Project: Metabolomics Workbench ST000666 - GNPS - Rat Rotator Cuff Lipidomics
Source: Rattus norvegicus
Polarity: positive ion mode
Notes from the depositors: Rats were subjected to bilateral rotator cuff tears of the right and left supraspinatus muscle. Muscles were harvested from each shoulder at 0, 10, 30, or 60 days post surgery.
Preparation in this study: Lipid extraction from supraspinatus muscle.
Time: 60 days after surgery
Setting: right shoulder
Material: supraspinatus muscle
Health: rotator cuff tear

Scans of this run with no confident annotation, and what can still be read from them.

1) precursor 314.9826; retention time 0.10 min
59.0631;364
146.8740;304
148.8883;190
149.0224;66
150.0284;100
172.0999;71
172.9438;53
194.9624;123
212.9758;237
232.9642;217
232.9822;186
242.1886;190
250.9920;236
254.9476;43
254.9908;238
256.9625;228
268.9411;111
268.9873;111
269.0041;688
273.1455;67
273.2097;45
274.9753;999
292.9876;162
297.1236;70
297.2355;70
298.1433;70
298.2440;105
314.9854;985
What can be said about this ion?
Likely inorganic or metal-containing ion. Estimated probability 0.80.

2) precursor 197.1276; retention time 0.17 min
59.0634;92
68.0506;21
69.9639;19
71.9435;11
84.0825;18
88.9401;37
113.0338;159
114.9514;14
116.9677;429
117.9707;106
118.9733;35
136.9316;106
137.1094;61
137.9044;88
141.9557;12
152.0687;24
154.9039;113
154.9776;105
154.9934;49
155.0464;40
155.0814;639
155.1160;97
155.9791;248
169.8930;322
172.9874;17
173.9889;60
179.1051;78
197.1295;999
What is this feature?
C10H17N2O2+; most likely C10H16N2O2 as [M+H]+. No structure assigned.

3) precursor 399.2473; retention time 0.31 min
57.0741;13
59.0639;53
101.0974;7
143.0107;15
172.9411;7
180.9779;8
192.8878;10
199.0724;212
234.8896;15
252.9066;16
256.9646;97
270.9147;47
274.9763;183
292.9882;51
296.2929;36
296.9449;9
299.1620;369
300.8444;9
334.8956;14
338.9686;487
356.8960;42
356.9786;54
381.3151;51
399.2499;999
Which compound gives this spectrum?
The ion is C18H40O7P+.

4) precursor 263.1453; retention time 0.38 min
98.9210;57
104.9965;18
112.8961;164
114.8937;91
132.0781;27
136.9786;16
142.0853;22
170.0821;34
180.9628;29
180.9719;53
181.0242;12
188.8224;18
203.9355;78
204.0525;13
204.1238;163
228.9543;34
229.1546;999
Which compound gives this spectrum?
The ion is C8H19N6O4+. This scan alone may not settle the call. Some main peaks are unassigned, so the spectrum may be mixed.

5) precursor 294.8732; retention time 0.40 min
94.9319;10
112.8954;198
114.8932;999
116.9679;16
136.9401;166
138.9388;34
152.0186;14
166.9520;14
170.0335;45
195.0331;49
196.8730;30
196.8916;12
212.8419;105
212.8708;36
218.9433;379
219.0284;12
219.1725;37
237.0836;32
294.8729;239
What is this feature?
Likely inorganic or metal-containing ion. Estimated probability 0.80.

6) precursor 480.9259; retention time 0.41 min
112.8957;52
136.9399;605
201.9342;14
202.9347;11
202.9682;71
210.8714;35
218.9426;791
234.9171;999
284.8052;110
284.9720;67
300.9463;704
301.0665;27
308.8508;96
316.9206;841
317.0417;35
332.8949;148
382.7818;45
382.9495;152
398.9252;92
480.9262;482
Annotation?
Likely inorganic or metal-containing ion. Estimated probability 0.80.

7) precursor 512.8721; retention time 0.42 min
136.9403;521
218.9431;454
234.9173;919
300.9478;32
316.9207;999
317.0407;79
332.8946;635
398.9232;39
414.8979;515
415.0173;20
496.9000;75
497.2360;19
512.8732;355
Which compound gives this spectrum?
Likely inorganic or metal-containing ion. Estimated probability 0.80.

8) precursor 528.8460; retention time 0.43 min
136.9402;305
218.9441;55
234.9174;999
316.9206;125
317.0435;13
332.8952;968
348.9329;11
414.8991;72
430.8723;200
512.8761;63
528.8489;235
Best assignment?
Likely inorganic or metal-containing ion. Estimated probability 0.80.

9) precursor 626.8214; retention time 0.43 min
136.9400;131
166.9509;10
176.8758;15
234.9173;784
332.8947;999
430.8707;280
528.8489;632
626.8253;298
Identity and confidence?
Likely inorganic or metal-containing ion. Estimated probability 0.80.

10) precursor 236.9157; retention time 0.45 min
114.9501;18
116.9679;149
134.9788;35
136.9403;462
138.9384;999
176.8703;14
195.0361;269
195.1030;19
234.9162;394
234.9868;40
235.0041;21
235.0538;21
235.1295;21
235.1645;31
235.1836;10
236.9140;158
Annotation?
Likely inorganic or metal-containing ion. Estimated probability 0.80.

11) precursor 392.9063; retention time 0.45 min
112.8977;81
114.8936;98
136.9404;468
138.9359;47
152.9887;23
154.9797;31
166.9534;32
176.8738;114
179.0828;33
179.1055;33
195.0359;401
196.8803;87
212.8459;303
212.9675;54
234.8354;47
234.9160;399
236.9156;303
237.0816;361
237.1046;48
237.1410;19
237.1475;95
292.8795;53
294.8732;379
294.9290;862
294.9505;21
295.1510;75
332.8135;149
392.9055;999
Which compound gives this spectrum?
Likely inorganic or metal-containing ion. Estimated probability 0.65.

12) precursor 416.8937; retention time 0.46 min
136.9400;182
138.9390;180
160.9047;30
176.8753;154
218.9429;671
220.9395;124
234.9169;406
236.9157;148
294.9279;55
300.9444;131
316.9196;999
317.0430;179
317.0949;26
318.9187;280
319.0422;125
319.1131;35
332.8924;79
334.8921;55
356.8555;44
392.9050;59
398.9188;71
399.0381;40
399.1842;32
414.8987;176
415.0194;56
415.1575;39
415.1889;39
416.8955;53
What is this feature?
Likely inorganic or metal-containing ion. Estimated probability 0.80.

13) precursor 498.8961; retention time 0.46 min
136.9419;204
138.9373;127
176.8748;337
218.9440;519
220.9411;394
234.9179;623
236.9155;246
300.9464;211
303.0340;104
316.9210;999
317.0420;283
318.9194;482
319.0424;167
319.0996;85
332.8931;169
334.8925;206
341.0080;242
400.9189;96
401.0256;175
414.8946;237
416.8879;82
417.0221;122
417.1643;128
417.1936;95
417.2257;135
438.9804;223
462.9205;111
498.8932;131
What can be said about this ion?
Likely inorganic or metal-containing ion. Estimated probability 0.65.

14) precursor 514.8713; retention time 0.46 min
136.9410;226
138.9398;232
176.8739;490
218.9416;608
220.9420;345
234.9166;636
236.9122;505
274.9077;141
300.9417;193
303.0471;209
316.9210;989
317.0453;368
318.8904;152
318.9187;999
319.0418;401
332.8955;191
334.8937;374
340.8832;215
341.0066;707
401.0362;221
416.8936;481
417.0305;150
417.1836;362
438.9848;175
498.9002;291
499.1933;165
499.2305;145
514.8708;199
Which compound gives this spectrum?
Likely inorganic or metal-containing ion. Estimated probability 0.65.

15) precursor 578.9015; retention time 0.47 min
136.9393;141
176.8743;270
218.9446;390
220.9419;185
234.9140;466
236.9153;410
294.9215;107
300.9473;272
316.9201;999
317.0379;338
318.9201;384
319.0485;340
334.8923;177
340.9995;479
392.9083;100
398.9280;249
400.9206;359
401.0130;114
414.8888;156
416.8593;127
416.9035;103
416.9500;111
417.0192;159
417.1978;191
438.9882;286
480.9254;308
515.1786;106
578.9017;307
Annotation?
Likely inorganic or metal-containing ion. Estimated probability 0.65.

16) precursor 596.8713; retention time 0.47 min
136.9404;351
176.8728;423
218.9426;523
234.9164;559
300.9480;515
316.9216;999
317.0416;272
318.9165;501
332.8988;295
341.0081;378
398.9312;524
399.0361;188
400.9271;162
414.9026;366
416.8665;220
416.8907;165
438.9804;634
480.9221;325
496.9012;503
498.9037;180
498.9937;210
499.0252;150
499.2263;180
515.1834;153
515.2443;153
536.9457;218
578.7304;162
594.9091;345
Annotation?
Likely inorganic or metal-containing ion. Estimated probability 0.65.

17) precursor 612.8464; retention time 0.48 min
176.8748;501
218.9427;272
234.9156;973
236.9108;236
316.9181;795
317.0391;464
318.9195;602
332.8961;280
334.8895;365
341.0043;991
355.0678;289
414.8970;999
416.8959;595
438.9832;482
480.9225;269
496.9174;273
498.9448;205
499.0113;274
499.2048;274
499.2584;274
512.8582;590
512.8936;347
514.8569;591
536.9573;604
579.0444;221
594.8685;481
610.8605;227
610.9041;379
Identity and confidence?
Likely inorganic or metal-containing ion. This scan alone may not settle the call. Estimated probability 0.78.

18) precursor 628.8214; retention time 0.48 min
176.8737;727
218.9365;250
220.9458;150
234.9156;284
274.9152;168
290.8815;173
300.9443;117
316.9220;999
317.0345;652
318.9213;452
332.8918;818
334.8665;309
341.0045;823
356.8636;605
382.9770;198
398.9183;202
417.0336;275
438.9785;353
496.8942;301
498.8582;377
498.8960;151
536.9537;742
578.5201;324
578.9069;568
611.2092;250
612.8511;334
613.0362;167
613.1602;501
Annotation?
Likely inorganic or metal-containing ion. Estimated probability 0.65.

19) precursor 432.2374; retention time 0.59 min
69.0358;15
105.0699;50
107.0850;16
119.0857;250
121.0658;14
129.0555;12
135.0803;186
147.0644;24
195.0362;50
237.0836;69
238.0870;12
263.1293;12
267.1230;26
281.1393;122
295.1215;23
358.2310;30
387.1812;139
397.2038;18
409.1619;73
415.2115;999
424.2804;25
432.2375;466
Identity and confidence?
Best ion formula, uncertain: C24H34NO6+. Another ion of the same compound would help confirm this. Estimated probability 0.72.
Peak assignments: 432.2375 C24H34NO6+ precursor | 415.2115 C24H31O6+ (loss of NH3) | 387.1812 C22H27O6+ (loss of C2H7N) | 281.1393 C15H21O5+ | 135.0803 C9H11O+ | 119.0857 C9H11+ | 105.0699 C8H9+
